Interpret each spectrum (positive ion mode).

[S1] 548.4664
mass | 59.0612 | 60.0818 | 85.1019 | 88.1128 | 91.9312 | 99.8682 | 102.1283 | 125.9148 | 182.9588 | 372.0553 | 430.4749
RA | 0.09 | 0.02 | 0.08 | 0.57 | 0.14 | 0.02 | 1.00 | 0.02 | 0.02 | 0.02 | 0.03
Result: Ranked ion formulas (unconfirmed): C34H62NO4+ (score 0.65, explains 61%). Low-mass fragments fit 102.1283 C6H16N+, 88.1128 C5H14N+, 85.1019 C6H13+. Observed at 992 s.

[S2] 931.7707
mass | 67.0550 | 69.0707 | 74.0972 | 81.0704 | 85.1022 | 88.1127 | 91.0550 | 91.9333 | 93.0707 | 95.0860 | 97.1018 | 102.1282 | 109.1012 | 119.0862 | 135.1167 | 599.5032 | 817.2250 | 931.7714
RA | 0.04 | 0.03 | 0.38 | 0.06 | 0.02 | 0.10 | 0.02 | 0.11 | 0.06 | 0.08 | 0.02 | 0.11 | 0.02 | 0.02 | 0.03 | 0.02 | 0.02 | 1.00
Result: Composition C59H104NaO6+; not identified further. Another ion of the same compound would help confirm this. Observed at 996 s.

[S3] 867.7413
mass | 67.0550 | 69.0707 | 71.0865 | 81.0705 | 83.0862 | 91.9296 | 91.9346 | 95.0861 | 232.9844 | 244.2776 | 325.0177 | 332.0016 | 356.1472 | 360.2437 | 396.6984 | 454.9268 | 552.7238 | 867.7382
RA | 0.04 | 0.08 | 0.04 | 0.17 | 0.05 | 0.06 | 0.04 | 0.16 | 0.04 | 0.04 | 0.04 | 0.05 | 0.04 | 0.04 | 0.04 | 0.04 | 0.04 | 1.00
assignment | C5H7+ | C5H9+ | C5H11+ | C6H9+ | C6H11+ | - | - | C7H11+ | - | - | - | - | - | - | - | - | - | C54H100NaO6+ precursor
Result: Ion C54H100NaO6+, likely [M+Na]+ of C54H100O6; structure open. Likely class: Glycerolipids. A better scan would help confirm this. (p = 0.82). Observed at 996 s.

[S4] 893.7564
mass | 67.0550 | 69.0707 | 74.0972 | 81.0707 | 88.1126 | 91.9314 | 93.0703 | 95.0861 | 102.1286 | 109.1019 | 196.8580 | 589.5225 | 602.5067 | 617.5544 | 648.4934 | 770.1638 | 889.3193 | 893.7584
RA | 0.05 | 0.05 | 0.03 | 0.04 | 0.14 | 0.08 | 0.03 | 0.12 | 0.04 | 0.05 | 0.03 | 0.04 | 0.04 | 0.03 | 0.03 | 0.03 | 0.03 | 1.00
assignment | C5H7+ | C5H9+ | - | C6H9+ | - | - | C7H9+ | C7H11+ | - | C8H13+ | - | - | - | - | - | - | - | C56H102NaO6+ precursor
Result: Composition C56H102NaO6+; not identified further. A better scan would help confirm this. (p = 0.92). Observed at 996 s.

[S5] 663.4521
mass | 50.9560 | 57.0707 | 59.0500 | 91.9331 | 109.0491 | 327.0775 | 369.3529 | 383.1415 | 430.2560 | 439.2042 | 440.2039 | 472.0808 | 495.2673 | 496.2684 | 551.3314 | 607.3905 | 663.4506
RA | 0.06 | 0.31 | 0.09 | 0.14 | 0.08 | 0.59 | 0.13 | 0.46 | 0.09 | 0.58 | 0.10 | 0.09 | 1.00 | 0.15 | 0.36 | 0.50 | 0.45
assignment | - | C4H9+ | C3H7O+ | - | - | C18H16O4P+ | C27H45+ | C22H24O4P+ | - | C26H32O4P+ | - | - | C30H40O4P+ (loss of C12H24) | - | C34H48O4P+ (loss of C8H16) | C38H56O4P+ (loss of C4H8) | C42H64O4P+ precursor
Result: [M+H]+ of C42H63O4P; probably Tris(2,4-di-tert-butylphenyl)phosphate, CC(C)(C)c1ccc(OP(=O)(Oc2ccc(C(C)(C)C)cc2C(C)(C)C)Oc2ccc(C(C)(C)C)cc2C(C)(C)C)c(C(C)(C)C)c1 or a near isomer. Likely class: Organic phosphoric acids and derivatives. (p = 0.78). Observed at 998 s.
Structure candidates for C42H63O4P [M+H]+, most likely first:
- Tris(2,4-di-tert-butylphenyl)phosphate, CC(C)(C)c1ccc(OP(=O)(Oc2ccc(C(C)(C)C)cc2C(C)(C)C)Oc2ccc(C(C)(C)C)cc2C(C)(C)C)c(C(C)(C)C)c1: 0.30
- tris(3,5-ditert-butylphenyl) phosphate, CC(C)(C)c1cc(OP(=O)(Oc2cc(C(C)(C)C)cc(C(C)(C)C)c2)Oc2cc(C(C)(C)C)cc(C(C)(C)C)c2)cc(C(C)(C)C)c1: 0.05
- tris[2-(2,4,4-trimethylpentan-2-yl)phenyl] phosphate, CC(C)(C)CC(C)(C)c1ccccc1OP(=O)(Oc1ccccc1C(C)(C)CC(C)(C)C)Oc1ccccc1C(C)(C)CC(C)(C)C: 0.05
- none of these: 0.60

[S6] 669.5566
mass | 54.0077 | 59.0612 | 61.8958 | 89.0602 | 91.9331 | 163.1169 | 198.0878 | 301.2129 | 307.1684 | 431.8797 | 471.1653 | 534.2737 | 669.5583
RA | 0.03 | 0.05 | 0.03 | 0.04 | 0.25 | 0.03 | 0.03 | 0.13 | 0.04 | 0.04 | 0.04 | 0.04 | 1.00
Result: Composition C45H74NaO2+; not identified further. Another ion of the same compound would help confirm this. Observed at 999 s.

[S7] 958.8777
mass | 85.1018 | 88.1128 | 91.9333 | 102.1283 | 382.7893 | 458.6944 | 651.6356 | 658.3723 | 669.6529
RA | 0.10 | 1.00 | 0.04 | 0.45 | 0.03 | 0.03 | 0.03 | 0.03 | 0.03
assignment | C6H13+ | - | - | - | - | - | - | - | -
Result: Tentative composition C61H116NO6+. A better scan would help confirm this. (p = 0.81). Observed at 1000 s.

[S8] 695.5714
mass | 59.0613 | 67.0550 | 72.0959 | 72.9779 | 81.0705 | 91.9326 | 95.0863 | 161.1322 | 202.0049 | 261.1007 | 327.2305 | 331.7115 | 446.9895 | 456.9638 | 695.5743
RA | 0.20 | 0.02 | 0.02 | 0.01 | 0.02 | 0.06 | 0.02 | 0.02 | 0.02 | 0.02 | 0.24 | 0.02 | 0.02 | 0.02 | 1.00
assignment | - | C5H7+ | - | - | C6H9+ | - | C7H11+ | C12H17+ | - | - | - | - | - | - | C47H76NaO2+ precursor
Result: Likely the lipid CE 20:4 (C47H76O2, [M+Na]+). (p = 0.78). Observed at 1004 s.

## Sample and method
Species: Homo sapiens
Mass spectrometer: Q-Exactive
Preparation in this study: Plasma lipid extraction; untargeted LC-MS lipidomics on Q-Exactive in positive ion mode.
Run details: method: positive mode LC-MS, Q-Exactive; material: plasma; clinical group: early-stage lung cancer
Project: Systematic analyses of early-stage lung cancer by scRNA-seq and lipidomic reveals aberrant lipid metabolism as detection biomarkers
